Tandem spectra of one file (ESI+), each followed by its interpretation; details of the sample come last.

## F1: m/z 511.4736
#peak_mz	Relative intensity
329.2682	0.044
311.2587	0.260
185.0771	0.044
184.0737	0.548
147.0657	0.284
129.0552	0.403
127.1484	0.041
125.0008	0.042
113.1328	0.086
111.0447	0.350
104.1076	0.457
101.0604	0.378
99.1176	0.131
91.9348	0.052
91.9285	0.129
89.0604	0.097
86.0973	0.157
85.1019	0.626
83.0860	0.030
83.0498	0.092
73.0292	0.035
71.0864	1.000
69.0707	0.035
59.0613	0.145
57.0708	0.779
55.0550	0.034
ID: Low-mass fragments fit 113.1328 C8H17+, 104.1076 C5H14NO+, 99.1176 C7H15+, 89.0604 C4H9O2+, 86.0973 C5H12N+, 85.1019 C6H13+, 71.0864 C5H11+, 59.0613 C2H7N2+, 57.0708 C4H9+. Possible markers: 104.1076 (choline). tR 292 s.

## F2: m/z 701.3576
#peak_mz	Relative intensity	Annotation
701.3587	0.458	C35H59O10P2+ precursor
402.2125	0.099
401.2096	0.779	C20H34O6P+
246.0981	0.032
245.0940	0.511	C11H18O4P+
241.0629	0.359	C11H14O4P+
189.0316	1.000	C7H10O4P+
129.0703	0.035
101.0604	0.042	C5H9O2+
91.9330	0.042
83.0499	0.331	C5H7O+
71.0499	0.054	C4H7O+
57.0708	0.075	C4H9+
ID: Ion formula probably C35H59O10P2+. tR 286 s.

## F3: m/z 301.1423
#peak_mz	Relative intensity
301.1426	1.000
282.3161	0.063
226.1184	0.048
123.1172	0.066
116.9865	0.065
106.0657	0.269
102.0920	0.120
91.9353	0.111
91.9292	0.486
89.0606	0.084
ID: Low-mass fragments fit 106.0657 C7H8N+, 89.0606 C4H9O2+. Possible markers: 89.0606 (polyethylene glycol unit). tR 299 s.

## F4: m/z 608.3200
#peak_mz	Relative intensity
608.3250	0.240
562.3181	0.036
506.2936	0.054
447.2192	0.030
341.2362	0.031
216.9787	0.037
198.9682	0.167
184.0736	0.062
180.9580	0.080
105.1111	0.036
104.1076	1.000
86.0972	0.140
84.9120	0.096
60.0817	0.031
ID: Low-mass fragments fit 104.1076 C5H14NO+, 86.0972 C5H12N+. Possible markers: 104.1076 (choline). Candidate ion formulas, none certain: C28H51NO11P+ 0.10. tR 294 s.

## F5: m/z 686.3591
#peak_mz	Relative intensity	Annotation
670.3365	0.250
669.3328	1.000	C34H55O9P2+ (loss of NH3)
614.2753	0.102
613.2702	0.456	C30H47O9P2+ (loss of C4H11N)
558.2087	0.054
557.2077	0.232	C26H39O9P2+ (loss of C8H19N)
431.0879	0.043
430.0891	0.036
370.1865	0.079
369.1835	0.614
359.0290	0.039
314.1242	0.039
313.1205	0.507	C15H22O5P+
283.1097	0.122	C14H20O4P+
257.0576	0.033
245.0942	0.104	C11H18O4P+
241.0638	0.076	C11H14O4P+
239.0480	0.032
227.0471	0.216	C10H12O4P+
189.0316	0.279	C7H10O4P+
182.0299	0.030
181.0265	0.878	C5H10O5P+
175.0157	0.107	C6H8O4P+
167.0560	0.032
147.1172	0.109	C11H15+
147.0809	0.052	C10H11O+
129.0709	0.042	C10H9+
91.9305	0.032
91.0586	0.086
83.0499	0.648	C5H7O+
73.0476	0.068
73.0292	0.040
59.0612	0.039
57.0708	0.105	C4H9+
55.0552	0.039
ID: Likely formula C34H54O9P2 ([M+NH4]+, ion C34H58NO9P2+). tR 289 s.

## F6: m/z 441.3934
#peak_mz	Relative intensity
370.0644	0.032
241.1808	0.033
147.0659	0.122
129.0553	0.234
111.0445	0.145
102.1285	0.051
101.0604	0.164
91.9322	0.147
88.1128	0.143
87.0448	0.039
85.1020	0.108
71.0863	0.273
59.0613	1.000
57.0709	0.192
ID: Likely formula C27H52O4 ([M+H]+, ion C27H53O4+). Much of the strong signal is not assigned to this ion. tR 285 s.

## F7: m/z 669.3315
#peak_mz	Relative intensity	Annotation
669.3328	0.798	C34H55O9P2+ precursor
614.2748	0.136
613.2700	0.430	C30H47O9P2+ (loss of C4H8)
557.2076	0.197	C26H39O9P2+ (loss of C8H16)
501.1448	0.040	C22H31O9P2+ (loss of C12H24)
370.1872	0.057
369.1832	0.483	C19H30O5P+
314.1258	0.054
313.1207	0.550	C15H22O5P+
283.1102	0.149	C14H20O4P+
257.0587	0.061	C11H14O5P+
245.0940	0.090	C11H18O4P+
241.0629	0.084	C11H14O4P+
227.0471	0.185	C10H12O4P+
195.0424	0.057	C6H12O5P+
189.0317	0.333	C7H10O4P+
181.0264	1.000	C5H10O5P+
175.0163	0.106	C6H8O4P+
147.1169	0.094	C11H15+
147.0810	0.043	C10H11O+
129.0706	0.048	C10H9+
91.9330	0.067
83.0499	0.798	C5H7O+
57.0708	0.101	C4H9+
55.0551	0.045	C4H7+
ID: Likely formula C34H54O9P2 ([M+H]+, ion C34H55O9P2+). tR 297 s.
Possible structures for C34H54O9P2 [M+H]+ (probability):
COP(=O)(OCC1(CO)COP(=O)(Oc2ccc(C(C)(C)C)cc2C(C)(C)C)OC1)Oc1ccc(C(C)(C)C)cc1C(C)(C)C (in silico): 19%
not listed: 81%

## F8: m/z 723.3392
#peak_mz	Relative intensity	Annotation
723.3411	1.000	C35H58NaO10P2+ precursor
517.1683	0.008
424.1950	0.007
423.1936	0.050
401.2108	0.032
393.1811	0.023
323.1386	0.040
267.0758	0.007
245.0944	0.051
241.0636	0.026
190.0352	0.010
189.0317	0.204
91.9296	0.037
88.1129	0.022
83.0500	0.027	C5H7O+
71.0501	0.010	C4H7O+
59.0613	0.009
57.0708	0.009	C4H9+
ID: Likely formula C35H58O10P2 ([M+Na]+, ion C35H58NaO10P2+). A better scan would help confirm this. tR 286 s.
Possible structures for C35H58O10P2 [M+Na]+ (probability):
COP(=O)(OC)OCC(CO)(CO)COP(=O)(Oc1ccc(C(C)(C)C)cc1C(C)(C)C)Oc1ccc(C(C)(C)C)cc1C(C)(C)C (in silico): 12%
not listed: 88%

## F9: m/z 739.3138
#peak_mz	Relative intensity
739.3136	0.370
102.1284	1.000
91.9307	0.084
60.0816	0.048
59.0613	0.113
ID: Ion formula probably C35H58KO10P2+. This ion alone may not settle the call. Much of the strong signal is not assigned to this ion. tR 287 s.

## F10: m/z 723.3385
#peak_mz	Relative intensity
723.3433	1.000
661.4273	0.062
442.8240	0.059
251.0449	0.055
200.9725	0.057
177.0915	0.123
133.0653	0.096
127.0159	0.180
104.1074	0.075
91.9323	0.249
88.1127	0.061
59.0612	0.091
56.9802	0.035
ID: Ion formula probably C35H58NaO10P2+. A better scan would help confirm this. tR 294 s.

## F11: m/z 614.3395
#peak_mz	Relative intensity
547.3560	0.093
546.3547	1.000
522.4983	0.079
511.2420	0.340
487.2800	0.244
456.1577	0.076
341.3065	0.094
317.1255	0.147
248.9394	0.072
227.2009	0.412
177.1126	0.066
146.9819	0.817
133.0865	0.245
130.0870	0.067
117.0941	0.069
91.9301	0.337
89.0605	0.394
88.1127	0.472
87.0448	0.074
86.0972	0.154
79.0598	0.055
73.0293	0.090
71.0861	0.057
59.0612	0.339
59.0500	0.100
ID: Low-mass fragments fit 89.0605 C4H9O2+, 88.1127 C5H14N+, 87.0448 C4H7O2+, 86.0972 C5H12N+, 73.0293 C3H5O2+, 71.0861 C5H11+, 59.0612 C2H7N2+, 59.0500 C3H7O+. Possible markers: 89.0605 (polyethylene glycol unit), 86.0972 (leucine or isoleucine immonium). tR 283 s.

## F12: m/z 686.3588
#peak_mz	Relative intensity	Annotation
670.3364	0.256
669.3325	1.000	C34H55O9P2+ (loss of NH3)
614.2727	0.114
613.2703	0.436	C30H47O9P2+ (loss of C4H11N)
558.2144	0.058
557.2076	0.265	C26H39O9P2+ (loss of C8H19N)
501.1434	0.035
370.1854	0.062
369.1833	0.520	C19H30O5P+
314.1239	0.056
313.1205	0.478	C15H22O5P+
283.1099	0.130	C14H20O4P+
257.0580	0.044	C11H14O5P+
245.0938	0.088	C11H18O4P+
241.0619	0.061	C11H14O4P+
239.0478	0.033
227.0472	0.187	C10H12O4P+
195.0422	0.261	C6H12O5P+
189.0316	0.268	C7H10O4P+
181.0263	0.761	C5H10O5P+
175.0157	0.086	C6H8O4P+
165.0316	0.033
147.1170	0.098	C11H15+
129.0702	0.038
113.0005	0.036
91.0580	0.042
83.0499	0.620	C5H7O+
73.0475	0.044
57.0708	0.102	C4H9+
55.0551	0.034
ID: Likely formula C34H54O9P2 ([M+NH4]+, ion C34H58NO9P2+). tR 298 s.

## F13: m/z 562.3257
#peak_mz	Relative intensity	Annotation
562.3282	0.493	C26H54KNO7P+ precursor
504.2561	0.035
503.2548	0.194	C23H45KO7P+ (loss of C3H9N)
105.1108	0.034
104.1076	1.000	C5H14NO+
86.0972	0.201	C5H12N+
ID: Tentatively the lipid LPC 18:0 (C26H54NO7P, [M+K]+). tR 293 s.

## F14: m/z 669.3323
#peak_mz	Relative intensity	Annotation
669.3326	0.771	C34H55O9P2+ precursor
614.2760	0.094
613.2704	0.468	C30H47O9P2+ (loss of C4H8)
558.2075	0.034
557.2079	0.176	C26H39O9P2+ (loss of C8H16)
370.1875	0.072
369.1829	0.542	C19H30O5P+
314.1243	0.046
313.1203	0.526	C15H22O5P+
283.1102	0.136	C14H20O4P+
257.0573	0.055	C11H14O5P+
245.0941	0.099	C11H18O4P+
241.0627	0.064	C11H14O4P+
239.0479	0.034
227.0472	0.234	C10H12O4P+
189.0316	0.347	C7H10O4P+
182.0304	0.035
181.0264	1.000	C5H10O5P+
175.0159	0.103	C6H8O4P+
147.1171	0.132	C11H15+
147.0810	0.041	C10H11O+
129.0705	0.051	C10H9+
91.9334	0.031
84.0533	0.035
83.0499	0.776	C5H7O+
59.0612	0.050
57.0708	0.126	C4H9+
55.0551	0.050	C4H7+
ID: Likely formula C34H54O9P2 ([M+H]+, ion C34H55O9P2+). tR 289 s.
Possible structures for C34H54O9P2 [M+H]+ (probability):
COP(=O)(OCC1(CO)COP(=O)(Oc2ccc(C(C)(C)C)cc2C(C)(C)C)OC1)Oc1ccc(C(C)(C)C)cc1C(C)(C)C (in silico): 19%
not listed: 81%

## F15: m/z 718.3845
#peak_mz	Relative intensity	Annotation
702.3582	0.209	C34H58NO10P2+ (loss of CH4)
701.3589	0.804	C35H59O10P2+ (loss of NH3)
576.6749	0.047
471.1963	0.044
402.2114	0.068
401.2097	0.822	C20H34O6P+
396.4676	0.040
245.0938	0.528	C11H18O4P+
241.0631	0.384	C11H14O4P+
190.0352	0.044
189.0319	1.000	C7H10O4P+
177.0839	0.039
134.9273	0.036
102.1284	0.151
96.8551	0.032
91.9346	0.089
91.9284	0.181
89.0607	0.045
83.0500	0.359	C5H7O+
73.0292	0.065	C3H5O2+
71.0499	0.068	C4H7O+
59.0613	0.209
57.0707	0.060	C4H9+
ID: Ion formula probably C35H62NO10P2+. tR 287 s.

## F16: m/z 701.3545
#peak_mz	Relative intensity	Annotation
701.3598	0.528	C35H59O10P2+ precursor
670.3358	0.051
669.3362	0.081	C34H55O9P2+ (loss of CH4O)
576.3535	0.052
575.3533	0.275
519.3571	0.035
401.2080	0.175	C20H34O6P+
369.1798	0.037
363.1722	0.285
359.1420	0.050
313.1191	0.038
307.1092	0.252
303.0781	0.051
252.0510	0.034
251.0472	0.401
245.0940	0.049	C11H18O4P+
241.0638	0.035
227.0682	0.688	C7H16O6P+
197.0579	0.117	C6H14O5P+
189.0317	0.136	C7H10O4P+
181.0265	0.052	C5H10O5P+
179.0471	0.108	C6H12O4P+
127.0158	1.000	C2H8O4P+
104.1074	0.049
91.9347	0.050
91.9284	0.114
89.0606	0.039
83.0499	0.523	C5H7O+
73.0291	0.088	C3H5O2+
71.0500	0.088	C4H7O+
57.0708	0.050	C4H9+
ID: Likely formula C35H58O10P2 ([M+H]+, ion C35H59O10P2+). tR 294 s.
Possible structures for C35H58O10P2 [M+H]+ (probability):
COP(=O)(OC)OCC(CO)(CO)COP(=O)(Oc1ccc(C(C)(C)C)cc1C(C)(C)C)Oc1ccc(C(C)(C)C)cc1C(C)(C)C (in silico): 20%
not listed: 80%

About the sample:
Organism: Homo sapiens
Instrument: Q-Exactive
Preparation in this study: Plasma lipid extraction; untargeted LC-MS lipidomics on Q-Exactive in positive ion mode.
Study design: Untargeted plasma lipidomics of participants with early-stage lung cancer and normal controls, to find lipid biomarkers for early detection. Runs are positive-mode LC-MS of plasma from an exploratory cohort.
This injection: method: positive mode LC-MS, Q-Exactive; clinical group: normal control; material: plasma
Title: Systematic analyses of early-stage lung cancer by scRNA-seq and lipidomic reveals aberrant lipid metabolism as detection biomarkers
